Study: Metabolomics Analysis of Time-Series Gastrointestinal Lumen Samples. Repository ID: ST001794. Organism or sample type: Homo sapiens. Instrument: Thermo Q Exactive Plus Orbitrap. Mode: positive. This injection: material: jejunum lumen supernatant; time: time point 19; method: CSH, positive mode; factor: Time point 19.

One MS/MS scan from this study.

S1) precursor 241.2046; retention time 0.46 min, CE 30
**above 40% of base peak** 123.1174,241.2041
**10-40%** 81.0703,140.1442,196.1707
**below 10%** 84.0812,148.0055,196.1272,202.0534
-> Likely multiply charged ion. Another ion of the same compound would help confirm this.
